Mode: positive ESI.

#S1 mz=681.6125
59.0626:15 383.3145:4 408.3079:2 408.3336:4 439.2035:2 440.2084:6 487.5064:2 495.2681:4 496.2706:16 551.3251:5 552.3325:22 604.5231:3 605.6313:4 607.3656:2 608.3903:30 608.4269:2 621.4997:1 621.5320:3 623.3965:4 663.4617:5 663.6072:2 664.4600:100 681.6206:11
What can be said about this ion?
The ion is C41H81N2O5+. This ion alone may not settle the call. Much of the strong signal is not assigned to this ion. tR 515 s.

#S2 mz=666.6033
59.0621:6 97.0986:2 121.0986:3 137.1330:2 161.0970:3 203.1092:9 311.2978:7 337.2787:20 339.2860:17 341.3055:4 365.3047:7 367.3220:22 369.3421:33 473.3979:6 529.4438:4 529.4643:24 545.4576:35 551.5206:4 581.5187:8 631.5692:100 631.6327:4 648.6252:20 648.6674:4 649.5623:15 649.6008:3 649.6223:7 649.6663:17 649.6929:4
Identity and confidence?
Likely formula C41H76O5 ([M+NH4]+, ion C41H80NO5+). tR 517 s.

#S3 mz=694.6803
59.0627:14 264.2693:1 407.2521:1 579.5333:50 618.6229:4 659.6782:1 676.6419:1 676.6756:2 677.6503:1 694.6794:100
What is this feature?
Likely inorganic or metal-containing ion. tR 525 s.

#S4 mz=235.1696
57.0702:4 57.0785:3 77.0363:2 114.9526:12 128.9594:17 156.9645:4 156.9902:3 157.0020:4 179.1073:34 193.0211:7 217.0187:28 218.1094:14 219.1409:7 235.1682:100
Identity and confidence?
Likely formula C15H22O2 ([M+H]+, ion C15H23O2+). tR 526 s.

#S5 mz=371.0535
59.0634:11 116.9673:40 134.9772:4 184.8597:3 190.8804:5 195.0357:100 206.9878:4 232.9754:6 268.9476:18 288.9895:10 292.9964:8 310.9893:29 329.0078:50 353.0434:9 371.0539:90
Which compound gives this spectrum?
Likely metal adduct ion. tR 526 s.

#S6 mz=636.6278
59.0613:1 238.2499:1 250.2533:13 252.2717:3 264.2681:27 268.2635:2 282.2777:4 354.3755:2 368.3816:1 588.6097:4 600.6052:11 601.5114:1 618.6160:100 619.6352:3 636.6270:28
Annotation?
A weak lead: Cer 41:1;O2, C41H81NO3, [M+H]+. tR 527 s.
Assigned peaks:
  636.6270 C41H82NO3+ precursor
  618.6160 C41H80NO2+ (loss of H2O)
  600.6052 C41H78NO+ (loss of 2 H2O)
  264.2681 C18H34N+
  250.2533 C17H32N+

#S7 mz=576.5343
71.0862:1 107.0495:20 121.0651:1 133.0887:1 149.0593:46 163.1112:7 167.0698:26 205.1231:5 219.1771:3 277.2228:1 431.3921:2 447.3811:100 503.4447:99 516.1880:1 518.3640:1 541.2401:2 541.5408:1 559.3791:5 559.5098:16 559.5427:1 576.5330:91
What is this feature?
[M+NH4]+ of C37H66O3; a weak lead is icosyl 3-(3,5-ditert-butyl-4-hydroxyphenyl)propanoate, CCCCCCCCCCCCCCCCCCCCOC(=O)CCc1cc(C(C)(C)C)c(O)c(C(C)(C)C)c1 or something close to it. Class: Fatty Acyls. tR 530 s.
Assigned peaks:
  576.5330 C37H70NO3+ precursor
  559.5098 C37H67O3+ (loss of NH3)
  503.4447 C33H59O3+ (loss of C4H11N)
  447.3811 C29H51O3+
  205.1231 C13H17O2+
  167.0698 C9H11O3+
  163.1112 C11H15O+
  149.0593 C9H9O2+
  107.0495 C7H7O+
Candidates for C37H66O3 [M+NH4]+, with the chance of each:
  55% icosyl 3-(3,5-ditert-butyl-4-hydroxyphenyl)propanoate, CCCCCCCCCCCCCCCCCCCCOC(=O)CCc1cc(C(C)(C)C)c(O)c(C(C)(C)C)c1
  4% CCCCCCCCCCCCCCc1c(CCC(=O)OCCCCCCCCCC)ccc(O)c1C(C)(C)C
  3% icosan-9-yl 3-(3,5-ditert-butyl-4-hydroxyphenyl)propanoate, CCCCCCCCCCCC(CCCCCCCC)OC(=O)CCc1cc(C(C)(C)C)c(O)c(C(C)(C)C)c1
  38% not listed

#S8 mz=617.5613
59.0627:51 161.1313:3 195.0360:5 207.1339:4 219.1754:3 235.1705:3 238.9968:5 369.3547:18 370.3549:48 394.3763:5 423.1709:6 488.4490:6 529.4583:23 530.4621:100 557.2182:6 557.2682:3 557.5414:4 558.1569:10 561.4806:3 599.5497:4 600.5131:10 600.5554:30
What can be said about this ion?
The ion is C39H73N2O3+. This ion alone may not settle the call. tR 530 s.

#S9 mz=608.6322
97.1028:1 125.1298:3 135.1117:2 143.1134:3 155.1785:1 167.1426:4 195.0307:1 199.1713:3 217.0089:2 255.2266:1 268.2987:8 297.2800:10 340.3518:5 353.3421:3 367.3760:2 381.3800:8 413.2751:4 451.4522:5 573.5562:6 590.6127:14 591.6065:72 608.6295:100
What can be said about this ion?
Neutral losses: NH3 to 591.6065. Tentative formulas, best first: C40H82NO2+ (score 0.89, explains 46%). Under C40H82NO2+: assigned ions: 591.6065 C40H79O2+, 451.4522 C30H59O2+, 353.3421 C23H45O2+, 297.2800 C19H37O2+, 268.2987 C18H38N+, 167.1426 C11H19O+. tR 541 s.

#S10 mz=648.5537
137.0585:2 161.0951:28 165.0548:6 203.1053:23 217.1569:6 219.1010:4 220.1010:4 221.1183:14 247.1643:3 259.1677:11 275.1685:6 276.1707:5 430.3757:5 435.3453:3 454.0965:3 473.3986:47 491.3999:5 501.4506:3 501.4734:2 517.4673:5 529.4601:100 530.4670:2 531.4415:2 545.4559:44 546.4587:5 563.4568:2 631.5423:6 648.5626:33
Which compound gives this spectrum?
Ion formula probably C40H74NO5+. tR 542 s.
Assigned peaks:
  648.5626 C40H74NO5+ precursor
  545.4559 C35H61O4+
  529.4601 C35H61O3+
  473.3986 C31H53O3+
  221.1183 C13H17O3+
  165.0548 C9H9O3+

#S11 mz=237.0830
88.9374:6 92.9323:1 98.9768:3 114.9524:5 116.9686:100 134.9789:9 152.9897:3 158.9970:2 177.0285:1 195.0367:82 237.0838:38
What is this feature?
Reads as calcium adduct ion (CaC8H21O3S+). tR 544 s.

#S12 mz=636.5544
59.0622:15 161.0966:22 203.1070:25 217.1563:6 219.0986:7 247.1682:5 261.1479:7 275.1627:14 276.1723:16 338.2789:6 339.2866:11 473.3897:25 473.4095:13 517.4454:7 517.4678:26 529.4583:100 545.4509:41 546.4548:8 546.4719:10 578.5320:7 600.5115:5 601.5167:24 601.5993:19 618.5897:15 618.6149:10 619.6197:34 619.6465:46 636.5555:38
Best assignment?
Ion formula probably C39H74NO5+. tR 545 s.

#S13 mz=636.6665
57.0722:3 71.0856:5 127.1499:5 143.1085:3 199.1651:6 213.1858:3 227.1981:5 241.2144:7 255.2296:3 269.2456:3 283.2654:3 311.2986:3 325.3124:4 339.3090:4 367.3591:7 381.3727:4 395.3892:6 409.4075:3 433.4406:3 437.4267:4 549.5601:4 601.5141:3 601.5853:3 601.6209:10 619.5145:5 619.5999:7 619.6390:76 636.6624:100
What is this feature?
Ion formula probably C42H86NO2+. tR 572 s.
Assigned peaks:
  636.6624 C42H86NO2+ precursor
  619.6390 C42H83O2+ (loss of NH3)
  549.5601 C37H73O2+ (loss of C5H13N)
  409.4075 C27H53O2+
  395.3892 C26H51O2+
  381.3727 C25H49O2+
  367.3591 C24H47O2+
  325.3124 C21H41O2+
  213.1858 C13H25O2+
  71.0856 C5H11+
Candidates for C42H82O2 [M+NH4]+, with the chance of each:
  10% 1-cyclohexyloxyhexatriacontan-11-one, CCCCCCCCCCCCCCCCCCCCCCCCCC(=O)CCCCCCCCCCOC1CCCCC1
  90% not listed

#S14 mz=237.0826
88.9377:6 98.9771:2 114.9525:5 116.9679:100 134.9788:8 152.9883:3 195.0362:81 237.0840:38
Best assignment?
Reads as calcium adduct ion (CaC8H21O3S+). tR 574 s.

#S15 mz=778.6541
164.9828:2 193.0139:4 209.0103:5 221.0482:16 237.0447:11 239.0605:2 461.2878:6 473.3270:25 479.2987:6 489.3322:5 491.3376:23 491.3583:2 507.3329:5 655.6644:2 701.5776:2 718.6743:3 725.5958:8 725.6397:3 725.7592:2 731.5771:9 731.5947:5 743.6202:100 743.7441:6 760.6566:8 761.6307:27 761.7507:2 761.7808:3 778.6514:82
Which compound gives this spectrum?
Ion formula probably C47H88NO7+. tR 575 s.
Assigned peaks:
  778.6514 C47H88NO7+ precursor
  761.6307 C47H85O7+ (loss of NH3)
  743.6202 C47H83O6+ (loss of H2O + NH3)
  193.0139 C9H5O5+

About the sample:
Source: Mus musculus
This injection: health: control; genotype: db/m control; method: positive ion mode; material: Plasma
Dataset: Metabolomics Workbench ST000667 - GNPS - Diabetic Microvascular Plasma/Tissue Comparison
Keywords: Metabolomics Workbench, ST000667, MS analysis
